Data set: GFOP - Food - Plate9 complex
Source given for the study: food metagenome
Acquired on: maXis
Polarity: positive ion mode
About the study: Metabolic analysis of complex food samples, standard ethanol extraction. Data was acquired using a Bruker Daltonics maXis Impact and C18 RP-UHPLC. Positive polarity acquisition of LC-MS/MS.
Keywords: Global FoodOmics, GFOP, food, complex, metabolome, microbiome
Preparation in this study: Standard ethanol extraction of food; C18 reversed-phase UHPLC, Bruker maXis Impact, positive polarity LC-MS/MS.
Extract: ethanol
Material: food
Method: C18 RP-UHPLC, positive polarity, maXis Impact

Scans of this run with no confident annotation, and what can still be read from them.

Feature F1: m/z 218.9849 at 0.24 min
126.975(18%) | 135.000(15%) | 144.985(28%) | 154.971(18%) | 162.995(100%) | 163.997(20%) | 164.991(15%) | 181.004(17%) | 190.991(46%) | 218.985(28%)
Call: Reads as inorganic or metal-containing ion.

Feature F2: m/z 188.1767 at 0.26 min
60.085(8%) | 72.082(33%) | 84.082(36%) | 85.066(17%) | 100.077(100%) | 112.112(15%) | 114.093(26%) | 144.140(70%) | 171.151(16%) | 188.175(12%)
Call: Losses from the precursor: NH3 to 171.151. Small ions: 112.112 C7H14N+, 100.077 C5H10NO+, 85.066 C5H9O+, 84.082 C5H10N+, 72.082 C4H10N+. Commonly read as 84.082 (lysine or pipecolate immonium), though other structures fit.

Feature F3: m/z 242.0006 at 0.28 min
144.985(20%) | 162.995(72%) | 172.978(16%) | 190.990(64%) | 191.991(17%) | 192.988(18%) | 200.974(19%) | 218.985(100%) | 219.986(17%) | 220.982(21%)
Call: Reads as inorganic or metal-containing ion. A better scan would help confirm this.

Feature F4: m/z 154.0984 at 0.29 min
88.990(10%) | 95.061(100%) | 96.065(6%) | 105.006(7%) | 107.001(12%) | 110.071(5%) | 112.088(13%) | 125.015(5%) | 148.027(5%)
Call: Losses from the precursor: C2H2O to 112.088. Small ions: 95.061 C5H7N2+. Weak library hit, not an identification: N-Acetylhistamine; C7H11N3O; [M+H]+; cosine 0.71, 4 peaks.

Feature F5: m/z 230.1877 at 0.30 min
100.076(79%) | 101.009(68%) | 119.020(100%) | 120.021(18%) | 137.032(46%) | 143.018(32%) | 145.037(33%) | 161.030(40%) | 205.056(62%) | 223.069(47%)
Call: Unassigned.

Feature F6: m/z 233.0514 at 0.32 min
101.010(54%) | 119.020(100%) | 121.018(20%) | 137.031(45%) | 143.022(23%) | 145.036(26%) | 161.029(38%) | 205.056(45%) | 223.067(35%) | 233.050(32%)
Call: Losses from the precursor: C5H8O4 to 101.010.

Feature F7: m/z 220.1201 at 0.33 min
136.062(12%) C5H6N5+ loss of C5H8O | 148.063(62%) C6H6N5+ loss of C4H8O | 149.066(5%) | 160.063(100%) C7H6N5+ loss of C3H8O | 161.067(9%) | 186.078(7%) C9H8N5+ loss of CH6O | 202.110(30%) C10H12N5+ loss of H2O | 220.121(47%) C10H14N5O+ (precursor)
Call: [M+H]+ of C10H13N5O; best candidate, uncertain: Zeatin, CC(=CCNc1nc[nH]c2ncnc1-2)CO. Class: Imidazopyrimidines.
Structure candidates for C10H13N5O [M+H]+, most likely first: Zeatin, CC(=CCNc1nc[nH]c2ncnc1-2)CO, p=0.70 | CC1(C)OC1CNc1ncnc2nc[nH]c12 (in silico), p=0.03 | not listed, p=0.27

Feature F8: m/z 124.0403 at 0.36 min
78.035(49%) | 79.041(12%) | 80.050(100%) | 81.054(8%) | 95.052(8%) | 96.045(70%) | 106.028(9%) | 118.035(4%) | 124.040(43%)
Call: Losses from the precursor: CO to 96.045, CO2 to 80.050, CH2O2 to 78.035. Small ions: 80.050 C5H6N+.

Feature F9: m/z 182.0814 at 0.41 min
91.055(32%) C7H7+ loss of C2H5NO3 | 95.061(57%) | 119.050(25%) C8H7O+ loss of CH5NO2 | 121.066(36%) C8H9O+ loss of CH3NO2 | 123.044(14%) C7H7O2+ loss of C2H5NO | 136.076(30%) C8H10NO+ loss of CH2O2 | 148.040(100%) C8H6NO2+ loss of CH6O | 165.042(12%) | 166.050(21%) | 167.045(56%)
Call: Likely formula C9H11NO3 ([M+H]+, ion C9H12NO3+).

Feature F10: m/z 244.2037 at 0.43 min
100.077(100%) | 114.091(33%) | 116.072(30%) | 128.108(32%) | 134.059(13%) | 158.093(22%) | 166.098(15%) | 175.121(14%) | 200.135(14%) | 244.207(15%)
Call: Small ions: 116.072 C5H10NO2+, 100.077 C5H10NO+. Formula candidates: C12H26N3O2+, score 0.24.

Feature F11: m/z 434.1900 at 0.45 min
127.087(15%) C6H11N2O+ | 169.098(44%) C8H13N2O2+ | 201.070(30%) C8H13N2O2S+ | 272.144(9%) C12H22N3O2S+ | 306.132(8%) C12H24N3O2S2+ | 323.158(15%) C12H27N4O2S2+ | 374.168(8%) C15H28N5O2S2+ loss of C2H4O2 | 392.178(18%) | 416.179(10%) C17H30N5O3S2+ loss of H2O | 434.190(100%) C17H32N5O4S2+ (precursor)
Call: Likely formula C17H31N5O4S2 ([M+H]+, ion C17H32N5O4S2+). Class: Carboxylic acids and derivatives.

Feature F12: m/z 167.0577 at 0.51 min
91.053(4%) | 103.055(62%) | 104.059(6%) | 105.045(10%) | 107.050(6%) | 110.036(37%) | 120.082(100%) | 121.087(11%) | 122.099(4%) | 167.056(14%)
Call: Ion formula C6H7N4O2+; adduct and structure open. Some main peaks are unassigned, so the spectrum may be mixed.

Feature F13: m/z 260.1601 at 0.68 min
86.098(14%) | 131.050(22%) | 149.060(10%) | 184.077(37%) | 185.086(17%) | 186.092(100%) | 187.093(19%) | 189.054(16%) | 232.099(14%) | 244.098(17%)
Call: Small ions: 86.098 C5H12N+.

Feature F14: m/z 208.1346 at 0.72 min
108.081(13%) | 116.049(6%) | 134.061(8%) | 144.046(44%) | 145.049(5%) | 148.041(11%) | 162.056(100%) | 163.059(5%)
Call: Ion formula C12H18NO2+; adduct and structure open. Some main peaks are unassigned, so the spectrum may be mixed.

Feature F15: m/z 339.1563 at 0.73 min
117.056(9%) C5H9O3+ | 132.080(13%) | 160.077(100%) C10H10NO+ | 161.079(10%) | 177.105(32%) | 187.084(7%) | 259.109(8%) C14H15N2O3+ loss of C2H8O3 | 275.138(7%) | 293.152(6%) C15H21N2O4+ loss of CH2O2 | 339.156(21%) C16H23N2O6+ (precursor)
Call: Likely formula C16H22N2O6 ([M+H]+, ion C16H23N2O6+). Class: Indoles and derivatives.
Structure candidates for C16H22N2O6 [M+H]+, most likely first: Desoxyfructo-serotonin, O=C(CNCCc1c[nH]c2ccc(O)cc12)C(O)C(O)C(O)CO, p=0.12 | O=C(NCCc1c[nH]c2ccc(O)cc12)C(O)CC(O)C(O)CO (in silico), p=0.05 | Oc1ccc2[nH]cc(CCNCC3(O)OCC(O)C(O)C3O)c2c1, p=0.03 | not listed, p=0.80

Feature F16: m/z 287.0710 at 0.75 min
98.061(18%) C5H8NO+ | 126.038(20%) C6H8NS+ | 138.038(100%) C7H8NS+ | 139.039(15%) | 146.058(15%) | 156.049(24%) C7H10NOS+ | 184.044(34%) C8H10NO2S+ | 229.065(14%) C9H13N2O3S+ loss of C2H2O2 | 241.065(19%) C10H13N2O3S+ loss of CH2O2 | 259.076(36%) C10H15N2O4S+ loss of CO
Call: Tentative composition C11H15N2O5S+.

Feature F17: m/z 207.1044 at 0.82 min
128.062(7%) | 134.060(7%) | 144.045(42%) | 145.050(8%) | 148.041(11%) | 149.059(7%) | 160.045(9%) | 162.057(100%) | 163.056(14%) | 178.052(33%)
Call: Unassigned.

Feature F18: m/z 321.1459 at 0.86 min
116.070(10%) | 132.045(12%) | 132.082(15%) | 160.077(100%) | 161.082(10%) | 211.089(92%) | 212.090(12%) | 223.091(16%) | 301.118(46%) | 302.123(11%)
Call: Formula candidates: C16H21N2O5+, score 0.71. Top candidate: [M+H]+ of C16H20N2O5. Assuming C16H21N2O5+: assigned ions: 211.089 C13H11N2O+, 160.077 C10H10NO+, 132.082 C9H10N+, 132.045 C8H6NO+, 116.070 C5H10NO2+.

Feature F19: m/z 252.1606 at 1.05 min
122.098(100%) C8H12N+ | 134.098(9%) C9H12N+ | 137.074(13%) | 148.079(9%) | 151.089(13%) | 163.088(22%) | 179.081(9%) | 206.156(96%) C13H20NO+ loss of CH2O2 | 207.158(11%) | 252.160(58%) C14H22NO3+ (precursor)
Call: Likely formula C14H21NO3 ([M+H]+, ion C14H22NO3+).

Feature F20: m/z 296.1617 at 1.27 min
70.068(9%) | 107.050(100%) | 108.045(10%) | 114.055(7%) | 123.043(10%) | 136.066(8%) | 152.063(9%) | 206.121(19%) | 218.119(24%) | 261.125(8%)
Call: Small ions: 114.055 C5H8NO2+, 108.045 C6H6NO+. Formula candidates: C14H22N3O4+, score 0.20.

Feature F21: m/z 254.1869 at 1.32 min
95.061(100%) C5H7N2+ | 112.088(73%) C5H10N3+ | 149.069(19%) | 151.090(5%) | 163.089(12%) | 176.059(8%) | 193.132(8%) | 208.136(5%) C12H18NO2+ loss of CH6N2 | 218.170(5%) | 236.178(12%) C13H22N3O+ loss of H2O
Call: Tentative composition C13H24N3O2+.

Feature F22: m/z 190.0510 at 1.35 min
116.050(24%) C8H6N+ loss of C2H2O3 | 144.045(17%) C9H6NO+ loss of CH2O2 | 162.055(100%) C9H8NO2+ loss of CO | 163.059(10%)
Call: [M+H]+ of C10H7NO3, probably Kynurenic acid, O=C(O)c1cc(=O)c2ccccc2[nH]1. Class: Quinolines and derivatives.
Structure candidates for C10H7NO3 [M+H]+, most likely first: Kynurenic acid, O=C(O)c1cc(=O)c2ccccc2[nH]1, p=0.80 | 8-hydroxy-2-quinolinecarboxylic acid, O=C(O)c1ccc2cccc(O)c2n1, p=0.05 | not listed, p=0.15

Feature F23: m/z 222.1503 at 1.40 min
101.059(7%) C5H9O2+ | 107.074(28%) C7H9N+• | 122.098(100%) C8H12N+ | 123.100(9%) | 222.150(36%) C13H20NO2+ (precursor)
Call: Tentative composition C13H20NO2+. The call may need more than this one scan.
Structure candidates for C13H20NO2 [M]+, most likely first: Cc1cc(C)[n+](CCCCC(=O)O)c(C)c1 (in silico), p=0.10 | not listed, p=0.90

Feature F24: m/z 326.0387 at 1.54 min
232.029(24%) C9H6N5OS+ loss of C2H6O2S | 233.038(94%) C9H7N5OS+• | 246.047(65%) C10H8N5OS+ loss of CH4O2S | 260.025(35%) C10H6N5O2S+ loss of CH6OS | 261.032(68%) C10H7N5O2S+• | 279.026(29%) C10H9N5OS2+• | 279.996(100%) | 295.021(40%) C10H9N5O2S2+• | 308.030(50%) C11H10N5O2S2+ loss of H2O | 326.040(43%) C11H12N5O3S2+ (precursor)
Call: Ion formula C11H12N5O3S2+; adduct and structure open.

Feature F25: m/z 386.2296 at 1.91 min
93.045(4%) C5H5N2+ | 110.073(39%) C5H8N3+ | 111.075(7%) | 156.079(21%) | 164.072(4%) C9H10NO2+ | 171.099(5%) | 340.225(44%) C17H30N3O4+ loss of CH2O2 | 341.234(9%) C17H31N3O4+• | 342.236(4%) | 386.231(100%) C18H32N3O6+ (precursor)
Call: Tentative composition C18H32N3O6+. Class: Carboxylic acids and derivatives.

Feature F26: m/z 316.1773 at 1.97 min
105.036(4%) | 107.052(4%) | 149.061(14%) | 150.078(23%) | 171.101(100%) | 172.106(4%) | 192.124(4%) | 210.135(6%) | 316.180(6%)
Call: No annotation.

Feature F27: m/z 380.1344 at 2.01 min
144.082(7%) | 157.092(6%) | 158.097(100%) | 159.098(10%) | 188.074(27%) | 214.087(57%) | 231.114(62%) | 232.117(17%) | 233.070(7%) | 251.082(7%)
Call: Small ions: 158.097 C11H12N+, 144.082 C10H10N+.

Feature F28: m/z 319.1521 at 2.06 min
150.055(7%) C8H8NO2+ | 171.101(46%) | 231.080(22%) | 259.121(36%) C13H15N4O2+ loss of CH4N2O | 277.131(100%) C13H17N4O3+ loss of CH2N2 | 278.135(14%) | 284.115(15%) C14H14N5O2+ loss of H2O + NH3 | 302.125(31%) C14H16N5O3+ loss of NH3 | 317.149(15%) | 319.153(8%)
Call: Tentative composition C14H19N6O3+.

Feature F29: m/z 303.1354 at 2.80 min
195.093(100%) C13H11N2+ | 196.097(14%) | 207.093(10%) C14H11N2+ loss of C2H8O4 | 208.098(5%) C11H14NO3+ loss of C5H5NO | 224.097(7%) | 241.099(10%) C14H13N2O2+ loss of C2H6O2 | 267.114(8%) C16H15N2O2+ loss of 2 H2O | 285.124(54%) C16H17N2O3+ loss of H2O | 286.128(7%) | 303.135(7%) C16H19N2O4+ (precursor)
Call: [M+H]+ of C16H18N2O4; best candidate, uncertain: Aspergillspin B, OCC(O)C(O)CC(O)c1nccc2c1[nH]c1ccccc12. Class: Harmala alkaloids.
Structure candidates for C16H18N2O4 [M+H]+, most likely first: Aspergillspin B, OCC(O)C(O)CC(O)c1nccc2c1[nH]c1ccccc12, p=0.62 | not listed, p=0.38

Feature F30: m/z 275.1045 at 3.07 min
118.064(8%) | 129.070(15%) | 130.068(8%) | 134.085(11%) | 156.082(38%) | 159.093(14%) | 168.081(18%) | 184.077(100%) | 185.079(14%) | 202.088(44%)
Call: Losses from the precursor: C2H8NO4P to 134.085. Small ions: 159.093 C10H11N2+, 156.082 C11H10N+. Formula candidates: C14H15N2O4+, score 0.19.

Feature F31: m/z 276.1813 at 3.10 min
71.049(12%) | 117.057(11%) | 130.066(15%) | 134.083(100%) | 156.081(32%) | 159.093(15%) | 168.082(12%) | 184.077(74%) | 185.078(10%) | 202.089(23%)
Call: Small ions: 159.093 C10H11N2+, 134.083 C5H12NO3+.

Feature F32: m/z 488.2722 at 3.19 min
86.098(16%) C5H12N+ | 102.057(12%) | 132.103(14%) C6H14NO2+ | 143.119(100%) C7H15N2O+ | 169.060(12%) C5H7N5O2+• | 171.115(34%) | 187.074(12%) C10H9N3O+• | 189.121(17%) | 254.151(9%) C12H20N3O3+ | 300.161(13%) C18H22NO3+
Call: Likely formula C21H37N5O8 ([M+H]+, ion C21H38N5O8+).

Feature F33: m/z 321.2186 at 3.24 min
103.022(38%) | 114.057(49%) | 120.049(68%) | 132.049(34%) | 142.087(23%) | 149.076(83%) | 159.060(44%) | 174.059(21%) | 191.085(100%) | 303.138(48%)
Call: Small ions: 142.087 C7H12NO2+, 114.057 C5H8NO2+.

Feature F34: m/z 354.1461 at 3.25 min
130.066(54%) C9H8N+ | 134.061(23%) C8H8NO+ | 150.055(74%) C8H8NO2+ | 152.072(100%) C8H10NO2+ | 163.089(43%) | 225.088(35%) C10H13N2O4+ | 249.103(32%) C16H13N2O+ | 267.113(26%) | 275.118(24%) C15H17NO4+• | 281.130(31%) C17H17N2O2+ loss of C2H3NO2
Call: Likely formula C19H19N3O4 ([M+H]+, ion C19H20N3O4+).
Structure candidates for C19H19N3O4 [M+H]+, most likely first: Cc1ncc(CO)c(C2NC(C(=O)O)Cc3c2[nH]c2ccccc32)c1O, p=0.46 | Cc1ncc(CO)c(C=NC(Cc2c[nH]c3ccccc23)C(=O)O)c1O, p=0.09 | O=C(O)C1=CC(=CC=NC(Cc2c[nH]c3ccccc23)C(=O)O)CCN1, p=0.03 | not listed, p=0.42
